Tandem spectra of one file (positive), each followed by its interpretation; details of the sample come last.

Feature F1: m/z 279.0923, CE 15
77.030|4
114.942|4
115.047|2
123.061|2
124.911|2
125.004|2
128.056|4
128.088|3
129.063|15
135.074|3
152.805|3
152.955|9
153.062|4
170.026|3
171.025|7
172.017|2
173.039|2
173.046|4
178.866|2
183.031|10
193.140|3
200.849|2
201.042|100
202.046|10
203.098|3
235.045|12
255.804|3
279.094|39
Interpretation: [M+H]+ of C18H15OP; best candidate, uncertain: Triphenylphosphine oxide, O=P(c1ccccc1)(c1ccccc1)c1ccccc1. Much of the strong signal is not assigned to this ion. RT 8.7 min.

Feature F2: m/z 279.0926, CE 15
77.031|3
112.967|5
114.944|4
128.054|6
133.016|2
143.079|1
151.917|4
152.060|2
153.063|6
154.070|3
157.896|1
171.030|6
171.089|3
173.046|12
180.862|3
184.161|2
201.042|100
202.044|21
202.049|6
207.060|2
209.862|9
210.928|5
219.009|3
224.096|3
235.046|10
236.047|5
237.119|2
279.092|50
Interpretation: Likely Triphenylphosphine oxide, O=P(c1ccccc1)(c1ccccc1)c1ccccc1 (C18H15OP, [M+H]+). Much of the strong signal is not assigned to this ion. RT 8.7 min.

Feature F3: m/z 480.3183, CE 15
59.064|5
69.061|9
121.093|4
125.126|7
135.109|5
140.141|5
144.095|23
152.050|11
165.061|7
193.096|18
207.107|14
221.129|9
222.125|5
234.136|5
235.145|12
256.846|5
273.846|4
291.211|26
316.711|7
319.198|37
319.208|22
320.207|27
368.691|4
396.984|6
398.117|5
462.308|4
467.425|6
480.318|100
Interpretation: Neutral losses: H2O to 462.308. RT 8.7 min.

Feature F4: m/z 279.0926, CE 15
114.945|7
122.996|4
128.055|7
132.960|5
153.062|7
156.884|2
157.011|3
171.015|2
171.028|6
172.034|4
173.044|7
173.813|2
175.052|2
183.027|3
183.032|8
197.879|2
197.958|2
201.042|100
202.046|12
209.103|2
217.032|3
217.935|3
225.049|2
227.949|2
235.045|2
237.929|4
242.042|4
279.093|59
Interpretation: Ion formula C18H16OP+; adduct and structure open. A better scan would help confirm this. Much of the strong signal is not assigned to this ion. RT 8.7 min.

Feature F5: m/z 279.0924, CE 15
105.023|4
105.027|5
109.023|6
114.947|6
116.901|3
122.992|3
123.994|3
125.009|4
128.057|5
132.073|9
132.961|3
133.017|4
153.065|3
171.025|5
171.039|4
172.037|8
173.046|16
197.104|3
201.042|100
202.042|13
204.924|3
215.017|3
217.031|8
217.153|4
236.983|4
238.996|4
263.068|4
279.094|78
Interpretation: Ion formula C18H16OP+; adduct and structure open. Much of the strong signal is not assigned to this ion. RT 8.7 min.

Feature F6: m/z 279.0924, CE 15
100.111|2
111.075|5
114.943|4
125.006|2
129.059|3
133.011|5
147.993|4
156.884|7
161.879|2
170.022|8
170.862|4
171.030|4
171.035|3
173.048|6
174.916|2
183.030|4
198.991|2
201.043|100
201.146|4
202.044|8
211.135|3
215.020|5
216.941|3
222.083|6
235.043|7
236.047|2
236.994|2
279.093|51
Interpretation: [M+H]+ of C18H15OP; best candidate, uncertain: Triphenylphosphine oxide, O=P(c1ccccc1)(c1ccccc1)c1ccccc1. Much of the strong signal is not assigned to this ion. RT 8.8 min.

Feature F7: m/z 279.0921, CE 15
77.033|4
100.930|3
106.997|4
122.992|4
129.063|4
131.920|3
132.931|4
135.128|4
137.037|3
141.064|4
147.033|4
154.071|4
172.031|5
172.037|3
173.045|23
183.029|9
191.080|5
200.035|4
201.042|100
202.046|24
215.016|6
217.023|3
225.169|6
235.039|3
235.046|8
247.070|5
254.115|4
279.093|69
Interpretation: Ion formula C18H16OP+; adduct and structure open. Much of the strong signal is not assigned to this ion. RT 8.8 min.

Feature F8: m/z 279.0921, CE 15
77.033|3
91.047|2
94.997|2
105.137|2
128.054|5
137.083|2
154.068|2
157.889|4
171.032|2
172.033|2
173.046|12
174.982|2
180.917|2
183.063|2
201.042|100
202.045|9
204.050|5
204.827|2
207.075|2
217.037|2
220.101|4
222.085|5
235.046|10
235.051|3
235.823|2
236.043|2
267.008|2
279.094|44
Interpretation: Likely Triphenylphosphine oxide, O=P(c1ccccc1)(c1ccccc1)c1ccccc1 (C18H15OP, [M+H]+). Much of the strong signal is not assigned to this ion. RT 8.8 min.

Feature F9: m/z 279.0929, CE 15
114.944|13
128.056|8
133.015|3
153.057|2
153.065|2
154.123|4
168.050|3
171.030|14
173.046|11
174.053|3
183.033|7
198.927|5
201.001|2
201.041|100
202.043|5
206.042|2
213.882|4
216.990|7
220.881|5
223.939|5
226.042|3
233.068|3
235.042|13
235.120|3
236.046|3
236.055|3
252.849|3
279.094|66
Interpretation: [M+H]+ of C18H15OP; best candidate, uncertain: Triphenylphosphine oxide, O=P(c1ccccc1)(c1ccccc1)c1ccccc1. Much of the strong signal is not assigned to this ion. RT 8.8 min.

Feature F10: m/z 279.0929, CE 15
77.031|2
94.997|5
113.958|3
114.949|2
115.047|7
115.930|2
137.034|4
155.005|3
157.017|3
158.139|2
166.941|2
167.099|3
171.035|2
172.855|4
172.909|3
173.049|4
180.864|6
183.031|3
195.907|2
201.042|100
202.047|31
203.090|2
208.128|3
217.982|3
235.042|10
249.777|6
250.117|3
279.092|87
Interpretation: [M+H]+ of C18H15OP; best candidate, uncertain: Triphenylphosphine oxide, O=P(c1ccccc1)(c1ccccc1)c1ccccc1. Much of the strong signal is not assigned to this ion. RT 8.8 min.

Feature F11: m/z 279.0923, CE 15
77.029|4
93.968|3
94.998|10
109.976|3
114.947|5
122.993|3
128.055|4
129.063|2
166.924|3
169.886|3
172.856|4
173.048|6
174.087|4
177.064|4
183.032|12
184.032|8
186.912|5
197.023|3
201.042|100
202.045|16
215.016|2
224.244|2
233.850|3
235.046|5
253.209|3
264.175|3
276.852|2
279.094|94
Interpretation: Ion formula C18H16OP+; adduct and structure open. Much of the strong signal is not assigned to this ion. RT 8.8 min.

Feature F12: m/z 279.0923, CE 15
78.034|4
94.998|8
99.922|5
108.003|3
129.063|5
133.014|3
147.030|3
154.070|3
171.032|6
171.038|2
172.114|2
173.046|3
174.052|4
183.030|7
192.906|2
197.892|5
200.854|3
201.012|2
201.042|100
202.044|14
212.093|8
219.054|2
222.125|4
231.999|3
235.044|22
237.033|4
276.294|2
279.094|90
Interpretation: Ion formula C18H16OP+; adduct and structure open. Much of the strong signal is not assigned to this ion. RT 8.9 min.

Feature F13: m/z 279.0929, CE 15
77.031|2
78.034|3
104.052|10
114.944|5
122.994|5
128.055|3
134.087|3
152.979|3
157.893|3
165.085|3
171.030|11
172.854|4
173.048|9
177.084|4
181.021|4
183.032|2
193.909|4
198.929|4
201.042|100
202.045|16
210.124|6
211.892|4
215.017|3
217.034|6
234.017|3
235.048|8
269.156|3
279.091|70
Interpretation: Likely Triphenylphosphine oxide, O=P(c1ccccc1)(c1ccccc1)c1ccccc1 (C18H15OP, [M+H]+). Much of the strong signal is not assigned to this ion. RT 8.9 min.

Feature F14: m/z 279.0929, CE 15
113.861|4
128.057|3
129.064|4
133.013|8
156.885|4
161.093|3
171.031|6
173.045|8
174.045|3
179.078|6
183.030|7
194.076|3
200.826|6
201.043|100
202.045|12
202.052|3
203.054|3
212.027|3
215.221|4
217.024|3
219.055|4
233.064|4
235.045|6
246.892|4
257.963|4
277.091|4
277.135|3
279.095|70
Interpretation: [M+H]+ of C18H15OP; best candidate, uncertain: Triphenylphosphine oxide, O=P(c1ccccc1)(c1ccccc1)c1ccccc1. A better scan would help confirm this. RT 8.9 min.
Peak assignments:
  m/z 201.043 C12H10OP+ (loss of C6H6)
Structure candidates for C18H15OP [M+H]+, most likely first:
  Triphenylphosphine oxide, O=P(c1ccccc1)(c1ccccc1)c1ccccc1 (58%)
  other (42%)

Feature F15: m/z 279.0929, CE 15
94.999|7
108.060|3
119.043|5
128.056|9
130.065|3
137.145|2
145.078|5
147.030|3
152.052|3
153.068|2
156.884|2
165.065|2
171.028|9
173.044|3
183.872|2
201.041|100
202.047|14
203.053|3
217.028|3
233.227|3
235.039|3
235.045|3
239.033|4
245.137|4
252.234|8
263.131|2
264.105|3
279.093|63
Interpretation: Likely Triphenylphosphine oxide, O=P(c1ccccc1)(c1ccccc1)c1ccccc1 (C18H15OP, [M+H]+). Much of the strong signal is not assigned to this ion. RT 8.9 min.

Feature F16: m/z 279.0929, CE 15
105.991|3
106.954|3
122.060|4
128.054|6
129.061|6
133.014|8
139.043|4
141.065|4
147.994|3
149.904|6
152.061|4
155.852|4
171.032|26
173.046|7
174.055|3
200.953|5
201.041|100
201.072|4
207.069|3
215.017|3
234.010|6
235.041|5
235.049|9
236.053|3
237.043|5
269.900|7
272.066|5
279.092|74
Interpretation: Ion formula C18H16OP+; adduct and structure open. Much of the strong signal is not assigned to this ion. RT 8.9 min.

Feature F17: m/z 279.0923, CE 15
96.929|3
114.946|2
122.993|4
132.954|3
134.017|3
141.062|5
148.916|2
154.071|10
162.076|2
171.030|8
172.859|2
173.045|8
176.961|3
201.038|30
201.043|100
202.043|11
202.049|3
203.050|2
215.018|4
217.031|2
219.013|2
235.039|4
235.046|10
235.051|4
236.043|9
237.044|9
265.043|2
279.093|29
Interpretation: Ion formula C18H16OP+; adduct and structure open. Much of the strong signal is not assigned to this ion. RT 8.9 min.

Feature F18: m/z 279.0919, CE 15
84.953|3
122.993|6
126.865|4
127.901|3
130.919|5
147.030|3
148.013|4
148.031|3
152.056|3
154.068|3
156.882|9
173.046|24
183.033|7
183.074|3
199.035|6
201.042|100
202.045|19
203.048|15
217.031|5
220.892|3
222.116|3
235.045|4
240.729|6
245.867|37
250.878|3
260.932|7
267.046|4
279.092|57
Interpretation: Ion formula C18H16OP+; adduct and structure open. Much of the strong signal is not assigned to this ion. RT 8.9 min.

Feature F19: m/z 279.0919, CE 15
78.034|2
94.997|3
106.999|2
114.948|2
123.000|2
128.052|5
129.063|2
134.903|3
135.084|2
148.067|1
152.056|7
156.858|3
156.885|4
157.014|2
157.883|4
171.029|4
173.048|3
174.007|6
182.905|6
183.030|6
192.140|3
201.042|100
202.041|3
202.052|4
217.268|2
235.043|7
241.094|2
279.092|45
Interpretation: Ion formula C18H16OP+; adduct and structure open. Much of the strong signal is not assigned to this ion. RT 9.0 min.

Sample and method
Mass spectrometer: Waters SYNAPT G2-S
